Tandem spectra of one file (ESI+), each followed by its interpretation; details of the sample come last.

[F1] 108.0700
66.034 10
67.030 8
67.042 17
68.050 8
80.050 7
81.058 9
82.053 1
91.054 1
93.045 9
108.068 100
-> Fragments with one fitting formula: 93.045 C5H5N2+, 80.050 C5H6N+, 68.050 C4H6N+, 67.030 C3H3N2+, 66.034 C4H4N+. Formula: undetermined. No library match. Eluted at 399 s.

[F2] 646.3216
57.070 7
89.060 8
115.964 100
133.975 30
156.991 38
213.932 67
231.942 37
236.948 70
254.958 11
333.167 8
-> Fragments with one fitting formula: 89.060 C4H9O2+, 57.070 C4H9+. Formula: undetermined. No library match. Eluted at 408 s.

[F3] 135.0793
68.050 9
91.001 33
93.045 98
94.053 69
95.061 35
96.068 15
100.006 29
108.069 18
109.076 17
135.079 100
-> Losses from the precursor: HCN to 108.069. Fragments with one fitting formula: 95.061 C5H7N2+, 93.045 C5H5N2+, 68.050 C4H6N+. Formula: undetermined. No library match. Eluted at 391 s.

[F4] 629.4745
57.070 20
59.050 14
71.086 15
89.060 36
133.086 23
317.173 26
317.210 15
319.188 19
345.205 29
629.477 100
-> Ion formula probably C37H66NaO6+. Eluted at 406 s.
Fragment ions: 57.070: C4H9+ | 59.050: C3H7O+ | 71.086: C5H11+ | 317.173: C17H26NaO4+ | 319.188: C17H28NaO4+ | 629.477: C37H66NaO6+ precursor

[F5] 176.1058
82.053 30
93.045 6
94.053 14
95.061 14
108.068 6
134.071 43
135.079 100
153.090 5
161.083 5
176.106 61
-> Fragments with one fitting formula: 134.071 C7H8N3+. Formula: undetermined. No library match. Eluted at 396 s.

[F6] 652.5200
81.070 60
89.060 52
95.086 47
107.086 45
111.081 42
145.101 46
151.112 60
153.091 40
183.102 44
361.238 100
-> Fragments with one fitting formula: 151.112 C10H15O+, 145.101 C11H13+, 111.081 C7H11O+, 107.086 C8H11+, 95.086 C7H11+, 89.060 C4H9O2+, 81.070 C6H9+. Formula: undetermined. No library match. Eluted at 399 s.

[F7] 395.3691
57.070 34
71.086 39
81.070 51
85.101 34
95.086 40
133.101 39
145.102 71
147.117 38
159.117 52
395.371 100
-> Fragments with one fitting formula: 159.117 C12H15+, 147.117 C11H15+, 145.102 C11H13+, 133.101 C10H13+, 95.086 C7H11+, 85.101 C6H13+, 81.070 C6H9+, 71.086 C5H11+, 57.070 C4H9+. Formula: undetermined. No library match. Eluted at 393 s.

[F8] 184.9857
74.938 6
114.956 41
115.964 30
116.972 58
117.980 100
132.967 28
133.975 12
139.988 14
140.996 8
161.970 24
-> Reads as inorganic or metal-containing ion. (p = 0.80). Eluted at 417 s.

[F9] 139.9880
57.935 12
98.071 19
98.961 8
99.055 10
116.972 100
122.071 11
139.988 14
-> Reads as inorganic or metal-containing ion. (p = 0.80). Eluted at 415 s.

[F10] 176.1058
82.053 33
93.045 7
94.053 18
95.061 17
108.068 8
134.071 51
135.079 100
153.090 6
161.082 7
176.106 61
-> Formula: undetermined. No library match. Eluted at 407 s.

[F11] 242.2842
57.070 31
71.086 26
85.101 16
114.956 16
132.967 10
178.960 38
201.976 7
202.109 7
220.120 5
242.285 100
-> Composition C16H36N+; not identified further. Eluted at 400 s.

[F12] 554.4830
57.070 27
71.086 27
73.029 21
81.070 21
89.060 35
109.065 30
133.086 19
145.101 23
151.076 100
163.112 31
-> Fragments with one fitting formula: 163.112 C11H15O+, 145.101 C11H13+, 133.086 C6H13O3+, 109.065 C7H9O+, 89.060 C4H9O2+, 81.070 C6H9+, 73.029 C3H5O2+, 71.086 C5H11+, 57.070 C4H9+. Formula: undetermined. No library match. Eluted at 395 s.

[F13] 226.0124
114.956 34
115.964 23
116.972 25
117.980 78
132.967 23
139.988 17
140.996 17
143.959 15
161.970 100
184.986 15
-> Reads as inorganic or metal-containing ion. (p = 0.80). Eluted at 389 s.

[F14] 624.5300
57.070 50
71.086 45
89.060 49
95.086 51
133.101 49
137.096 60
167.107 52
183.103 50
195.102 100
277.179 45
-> Fragments with one fitting formula: 137.096 C9H13O+, 133.101 C10H13+, 95.086 C7H11+, 89.060 C4H9O2+, 71.086 C5H11+, 57.070 C4H9+. Formula: undetermined. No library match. Eluted at 392 s.

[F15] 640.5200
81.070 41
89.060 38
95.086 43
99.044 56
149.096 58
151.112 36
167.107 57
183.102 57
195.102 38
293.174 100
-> Fragments with one fitting formula: 151.112 C10H15O+, 149.096 C10H13O+, 99.044 C5H7O2+, 95.086 C7H11+, 89.060 C4H9O2+, 81.070 C6H9+. Formula: undetermined. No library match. Eluted at 401 s.

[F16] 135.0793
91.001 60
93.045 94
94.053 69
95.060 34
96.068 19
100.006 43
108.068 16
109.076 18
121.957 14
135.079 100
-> Losses from the precursor: HCN to 108.068. Fragments with one fitting formula: 95.060 C5H7N2+, 93.045 C5H5N2+. Formula: undetermined. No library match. Eluted at 405 s.

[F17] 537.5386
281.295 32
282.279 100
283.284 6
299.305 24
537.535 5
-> [M+H]+ of C34H68N2O2; a weak lead is N-[2-(hexadecanoylamino)ethyl]hexadecanamide, CCCCCCCCCCCCCCCC(=O)NCCNC(=O)CCCCCCCCCCCCCCC or something close to it. (p = 0.68). Eluted at 416 s.
Possible structures for C34H68N2O2 [M+H]+ (probability): N-[2-(hexadecanoylamino)ethyl]hexadecanamide, CCCCCCCCCCCCCCCC(=O)NCCNC(=O)CCCCCCCCCCCCCCC, p=68% | none of these, p=32%
Fragment ions: 281.295: C18H37N2+ | 282.279: C18H36NO+ | 299.305: C18H39N2O+ | 537.535: C34H69N2O2+ precursor

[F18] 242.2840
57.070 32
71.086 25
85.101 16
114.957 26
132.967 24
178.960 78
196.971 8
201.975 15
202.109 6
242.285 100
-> Composition C16H36N+; not identified further. Eluted at 411 s.

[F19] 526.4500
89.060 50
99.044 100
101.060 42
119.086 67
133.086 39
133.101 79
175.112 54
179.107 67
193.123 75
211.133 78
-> Fragments with one fitting formula: 133.101 C10H13+, 119.086 C9H11+, 101.060 C5H9O2+, 99.044 C5H7O2+, 89.060 C4H9O2+. Formula: undetermined. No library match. Eluted at 389 s.

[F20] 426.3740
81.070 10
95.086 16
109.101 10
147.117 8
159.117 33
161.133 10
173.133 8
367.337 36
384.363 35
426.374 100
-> Ion formula probably C29H48NO+. (p = 0.76). Eluted at 419 s.
Possible structures (probability): CC(=O)NC1CCC2(C)C(=CC=C3C2CCC2(C)C3CCC2C(C)CCCC(C)C)C1 as [M+H]+, p=7% | CC(=O)NC1CC2C3CCC(C(C)CCCC(C)C)C3(C)CCC2C2(C)CCC(O)CC12O as [M+H-2H2O]+, p=4% | none of these, p=89%
Fragment ions: 81.070: C6H9+ | 95.086: C7H11+ | 109.101: C8H13+ | 147.117: C11H15+ | 159.117: C12H15+ | 161.133: C12H17+ | 173.133: C13H17+ | 367.337: C27H43+ (loss of C2H5NO) | 384.363: C27H46N+ (loss of C2H2O) | 426.374: C29H48NO+ precursor

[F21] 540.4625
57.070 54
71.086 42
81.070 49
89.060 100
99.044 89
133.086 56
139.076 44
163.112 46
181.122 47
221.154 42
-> Ion formula probably C32H62NO5+. This ion alone may not settle the call. (p = 0.55). Eluted at 387 s.
Fragment ions: 57.070: C4H9+ | 71.086: C5H11+ | 81.070: C6H9+ | 99.044: C5H7O2+ | 139.076: C8H11O2+ | 163.112: C11H15O+ | 181.122: C11H17O2+ | 221.154: C14H21O2+

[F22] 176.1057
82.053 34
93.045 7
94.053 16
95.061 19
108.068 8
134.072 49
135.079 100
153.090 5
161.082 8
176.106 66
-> Ion formula probably C9H15NNaO+. This ion alone may not settle the call. Eluted at 419 s.

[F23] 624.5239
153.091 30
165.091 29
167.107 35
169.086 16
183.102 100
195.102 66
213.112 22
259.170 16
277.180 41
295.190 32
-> Ion formula probably C37H70NO6+. (p = 0.52). Eluted at 416 s.
Fragment ions: 153.091: C9H13O2+ | 165.091: C10H13O2+ | 167.107: C10H15O2+ | 169.086: C9H13O3+ | 183.102: C10H15O3+ | 195.102: C11H15O3+ | 213.112: C11H17O4+ | 259.170: C17H23O2+ | 277.180: C17H25O3+ | 295.190: C17H27O4+

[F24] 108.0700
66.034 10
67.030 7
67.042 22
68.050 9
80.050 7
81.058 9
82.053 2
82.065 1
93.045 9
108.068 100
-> Fragments with one fitting formula: 93.045 C5H5N2+, 80.050 C5H6N+, 68.050 C4H6N+, 67.030 C3H3N2+, 66.034 C4H4N+. Formula: undetermined. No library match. Eluted at 388 s.

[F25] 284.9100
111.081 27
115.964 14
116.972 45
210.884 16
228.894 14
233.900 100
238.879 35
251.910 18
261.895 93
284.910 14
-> Reads as inorganic or metal-containing ion. (p = 0.80). Eluted at 412 s.

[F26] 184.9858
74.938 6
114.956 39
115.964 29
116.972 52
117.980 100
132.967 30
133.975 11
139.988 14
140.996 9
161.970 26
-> Reads as inorganic or metal-containing ion. (p = 0.80). Eluted at 396 s.

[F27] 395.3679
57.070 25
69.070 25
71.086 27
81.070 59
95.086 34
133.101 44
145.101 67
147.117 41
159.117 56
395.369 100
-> C29H47+; most likely C29H50O2 as [M+H-2H2O]+. No structure assigned. (p = 0.86). Eluted at 404 s.
Fragment ions: 57.070: C4H9+ | 69.070: C5H9+ | 71.086: C5H11+ | 81.070: C6H9+ | 95.086: C7H11+ | 133.101: C10H13+ | 145.101: C11H13+ | 147.117: C11H15+ | 159.117: C12H15+ | 395.369: C29H47+ precursor

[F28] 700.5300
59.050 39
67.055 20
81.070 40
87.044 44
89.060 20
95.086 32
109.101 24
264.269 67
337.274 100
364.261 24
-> Ion formula probably C39H75NO7P+. (p = 0.59). Eluted at 411 s.
Fragment ions: 59.050: C3H7O+ | 67.055: C5H7+ | 81.070: C6H9+ | 87.044: C4H7O2+ | 95.086: C7H11+ | 109.101: C8H13+ | 264.269: C18H34N+ | 337.274: C21H37O3+ | 364.261: C18H39NO4P+

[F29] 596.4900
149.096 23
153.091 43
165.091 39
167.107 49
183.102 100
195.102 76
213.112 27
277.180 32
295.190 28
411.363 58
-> Ion formula probably C35H66NO6+. (p = 0.51). Eluted at 389 s.
Fragment ions: 149.096: C10H13O+ | 153.091: C9H13O2+ | 165.091: C10H13O2+ | 167.107: C10H15O2+ | 183.102: C10H15O3+ | 195.102: C11H15O3+ | 213.112: C11H17O4+ | 277.180: C17H25O3+ | 295.190: C17H27O4+

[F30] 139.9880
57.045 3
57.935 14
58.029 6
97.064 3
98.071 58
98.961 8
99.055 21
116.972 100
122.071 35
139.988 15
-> Reads as inorganic or metal-containing ion. A better scan would help confirm this. (p = 0.78). Eluted at 404 s.

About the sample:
Organism or sample type: Homo sapiens
Mass spectrometer: Q Exactive
Method: C18 positive ESI, Q Exactive
Extract: ethanol-water (9:1)
Clinical group: healthy
Material: vagina
Study: Amerindians UrbanizationGradient
Keywords: feces, urine, skin, urban
